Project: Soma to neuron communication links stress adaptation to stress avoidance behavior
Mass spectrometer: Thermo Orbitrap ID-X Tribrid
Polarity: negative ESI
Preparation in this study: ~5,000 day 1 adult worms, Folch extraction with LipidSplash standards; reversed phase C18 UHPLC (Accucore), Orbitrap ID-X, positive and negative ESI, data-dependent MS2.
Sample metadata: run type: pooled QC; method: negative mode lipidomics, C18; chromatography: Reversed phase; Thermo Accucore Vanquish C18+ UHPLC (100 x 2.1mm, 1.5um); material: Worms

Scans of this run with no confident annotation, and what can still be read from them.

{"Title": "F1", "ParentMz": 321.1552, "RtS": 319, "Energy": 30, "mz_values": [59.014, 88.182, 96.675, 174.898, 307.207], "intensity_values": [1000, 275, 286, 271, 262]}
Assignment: Ion formula probably C14H25O8-. Some main peaks are unassigned, so the spectrum may be mixed.

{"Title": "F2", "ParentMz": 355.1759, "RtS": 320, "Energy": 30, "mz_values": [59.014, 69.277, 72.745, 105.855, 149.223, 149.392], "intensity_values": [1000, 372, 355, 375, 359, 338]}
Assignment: Ion formula probably C18H27O7-. A better scan would help confirm this. The spectrum may be mixed.

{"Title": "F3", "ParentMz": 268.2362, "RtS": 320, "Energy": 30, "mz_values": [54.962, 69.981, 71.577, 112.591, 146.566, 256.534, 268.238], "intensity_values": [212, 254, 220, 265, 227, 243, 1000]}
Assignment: Ion formula probably C17H31O2-. What was isolated is the M+1 isotope of that ion.

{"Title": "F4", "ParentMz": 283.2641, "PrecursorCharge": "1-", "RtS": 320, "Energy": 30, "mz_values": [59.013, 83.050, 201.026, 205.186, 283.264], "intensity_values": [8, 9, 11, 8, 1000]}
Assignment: Ion formula C18H35O2-; adduct and structure open.

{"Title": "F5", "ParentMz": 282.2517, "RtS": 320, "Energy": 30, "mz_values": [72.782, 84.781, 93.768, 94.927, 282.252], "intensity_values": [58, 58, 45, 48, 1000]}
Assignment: Ion formula probably C18H33O2-. What was isolated is the M+1 isotope of that ion.

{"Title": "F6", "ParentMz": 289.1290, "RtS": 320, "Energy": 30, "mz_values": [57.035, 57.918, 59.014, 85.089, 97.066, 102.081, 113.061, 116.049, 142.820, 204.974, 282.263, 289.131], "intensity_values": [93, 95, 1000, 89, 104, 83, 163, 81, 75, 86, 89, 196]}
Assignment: Ion formula C13H21O7-; adduct and structure open. A better scan would help confirm this. The spectrum may be mixed.
Annotated peaks: 57.035: C3H5O-; 59.014: C2H3O2-; 97.066: C6H9O- loss of C7H12O6; 113.061: C6H9O2- loss of C7H12O5; 289.131: precursor

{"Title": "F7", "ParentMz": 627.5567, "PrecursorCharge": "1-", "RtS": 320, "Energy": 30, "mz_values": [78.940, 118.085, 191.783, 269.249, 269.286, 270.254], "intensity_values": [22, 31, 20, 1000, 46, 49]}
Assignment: Ion formula probably C38H75O6-.
Annotated peaks: 269.249: C17H33O2-; 269.286: C18H37O-

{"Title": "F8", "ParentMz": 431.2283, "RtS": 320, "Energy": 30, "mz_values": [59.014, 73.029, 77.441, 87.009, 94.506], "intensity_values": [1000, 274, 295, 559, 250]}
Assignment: Ion formula probably C21H35O9-.
Annotated peaks: 59.014: C2H3O2-; 73.029: C3H5O2-; 87.009: C3H3O3-

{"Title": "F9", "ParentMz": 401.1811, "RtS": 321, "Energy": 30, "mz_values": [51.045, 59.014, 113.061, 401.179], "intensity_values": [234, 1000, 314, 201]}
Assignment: Ion formula probably C19H29O9-. The spectrum may be mixed.
Annotated peaks: 59.014: C2H3O2-; 113.061: C6H9O2-; 401.179: precursor

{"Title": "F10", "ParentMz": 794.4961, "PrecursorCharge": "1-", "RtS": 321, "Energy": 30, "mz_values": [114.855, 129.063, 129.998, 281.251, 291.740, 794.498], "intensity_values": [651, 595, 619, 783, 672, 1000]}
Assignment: Ion formula probably C41H74NNaO10P-. This ion alone may not settle the call.

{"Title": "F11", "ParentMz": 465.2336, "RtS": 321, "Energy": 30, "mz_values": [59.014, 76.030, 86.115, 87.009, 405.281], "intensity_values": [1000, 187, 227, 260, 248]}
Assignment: Ion formula probably C21H37O11-. The spectrum may be mixed.
Annotated peaks: 59.014: C2H3O2-; 87.009: C3H3O3-

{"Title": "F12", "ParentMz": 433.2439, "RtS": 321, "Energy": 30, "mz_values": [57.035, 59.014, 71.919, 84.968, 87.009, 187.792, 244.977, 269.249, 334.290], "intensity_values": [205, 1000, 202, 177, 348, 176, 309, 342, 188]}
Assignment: Ion formula probably C21H37O9-. The spectrum may be mixed.
Annotated peaks: 57.035: C3H5O-; 59.014: C2H3O2-; 87.009: C3H3O3-; 269.249: C17H33O2- loss of C4H4O7

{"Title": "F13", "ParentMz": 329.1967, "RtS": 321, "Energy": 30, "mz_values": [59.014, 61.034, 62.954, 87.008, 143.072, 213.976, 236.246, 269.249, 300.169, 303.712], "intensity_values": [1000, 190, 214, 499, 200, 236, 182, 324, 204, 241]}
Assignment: Ion formula probably C17H29O6-. The spectrum may be mixed.
Annotated peaks: 59.014: C2H3O2-; 87.008: C3H3O3-; 143.072: C7H11O3- loss of C10H18O3

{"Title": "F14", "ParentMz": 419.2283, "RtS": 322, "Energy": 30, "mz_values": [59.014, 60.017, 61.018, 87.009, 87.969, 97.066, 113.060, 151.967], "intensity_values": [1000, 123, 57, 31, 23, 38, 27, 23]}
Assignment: Ion formula C20H35O9-; adduct and structure open. A better scan would help confirm this. The spectrum may be mixed.
Annotated peaks: 59.014: C2H3O2-

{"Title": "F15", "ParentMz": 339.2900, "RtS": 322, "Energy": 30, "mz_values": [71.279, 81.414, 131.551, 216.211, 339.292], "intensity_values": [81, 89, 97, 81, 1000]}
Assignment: Ion formula probably C21H39O3-. A better scan would help confirm this.

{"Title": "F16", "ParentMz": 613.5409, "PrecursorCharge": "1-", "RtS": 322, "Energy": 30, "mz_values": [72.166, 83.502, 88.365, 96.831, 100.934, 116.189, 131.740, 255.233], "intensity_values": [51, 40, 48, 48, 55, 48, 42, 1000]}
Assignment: Ion formula probably C37H73O6-.
Annotated peaks: 255.233: C16H31O2-

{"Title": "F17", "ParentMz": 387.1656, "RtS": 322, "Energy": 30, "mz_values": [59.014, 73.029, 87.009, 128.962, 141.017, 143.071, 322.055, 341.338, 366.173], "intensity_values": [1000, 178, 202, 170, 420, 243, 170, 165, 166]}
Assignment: Ion formula probably C18H27O9-. The spectrum may be mixed.
Annotated peaks: 59.014: C2H3O2-; 73.029: C3H5O2-; 87.009: C3H3O3-; 143.071: C7H11O3-

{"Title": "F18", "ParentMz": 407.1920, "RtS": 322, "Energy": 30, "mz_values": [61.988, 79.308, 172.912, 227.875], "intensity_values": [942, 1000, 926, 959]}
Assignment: Ion formula probably C18H31O10-. A better scan would help confirm this. Some main peaks are unassigned, so the spectrum may be mixed.

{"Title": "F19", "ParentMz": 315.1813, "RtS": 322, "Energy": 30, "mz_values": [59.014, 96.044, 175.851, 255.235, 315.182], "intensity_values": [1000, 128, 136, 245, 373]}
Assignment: Ion formula probably C16H27O6-. A better scan would help confirm this. The spectrum may be mixed.
Annotated peaks: 59.014: C2H3O2-; 315.182: precursor

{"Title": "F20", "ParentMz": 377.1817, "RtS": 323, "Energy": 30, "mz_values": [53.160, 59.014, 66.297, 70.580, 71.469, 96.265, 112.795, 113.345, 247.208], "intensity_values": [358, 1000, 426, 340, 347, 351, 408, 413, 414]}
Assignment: Ion formula probably C17H29O9-. A better scan would help confirm this. Some main peaks are unassigned, so the spectrum may be mixed. The spectrum may be mixed.

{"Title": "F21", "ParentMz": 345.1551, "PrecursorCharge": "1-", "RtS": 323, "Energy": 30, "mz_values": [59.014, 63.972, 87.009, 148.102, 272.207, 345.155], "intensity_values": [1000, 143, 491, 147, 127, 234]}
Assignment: Ion formula probably C16H25O8-.
Annotated peaks: 59.014: C2H3O2-; 87.009: C3H3O3-; 345.155: precursor

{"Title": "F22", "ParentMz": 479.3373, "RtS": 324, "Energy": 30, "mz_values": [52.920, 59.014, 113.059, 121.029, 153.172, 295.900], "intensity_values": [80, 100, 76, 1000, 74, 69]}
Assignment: Ion formula probably C28H47O6-. The spectrum may be mixed.
Annotated peaks: 59.014: C2H3O2-; 121.029: C7H5O2-

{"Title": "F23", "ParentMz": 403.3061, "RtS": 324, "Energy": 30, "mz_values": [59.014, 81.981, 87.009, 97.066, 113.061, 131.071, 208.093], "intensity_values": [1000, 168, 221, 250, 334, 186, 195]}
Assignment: Ion formula probably C22H43O6-. A better scan would help confirm this. The spectrum may be mixed.
Annotated peaks: 59.014: C2H3O2-; 87.009: C3H3O3-; 97.066: C6H9O-; 113.061: C6H9O2-; 131.071: C6H11O3-

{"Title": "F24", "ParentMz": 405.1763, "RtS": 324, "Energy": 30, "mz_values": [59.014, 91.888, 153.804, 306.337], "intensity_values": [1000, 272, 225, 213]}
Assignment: Ion formula probably C18H29O10-.
Annotated peaks: 59.014: C2H3O2-

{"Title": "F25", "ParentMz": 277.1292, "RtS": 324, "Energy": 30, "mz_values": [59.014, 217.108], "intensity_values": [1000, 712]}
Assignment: Ion formula C12H21O7-; adduct and structure open.
Annotated peaks: 59.014: C2H3O2-; 217.108: C10H17O5- loss of C2H4O2
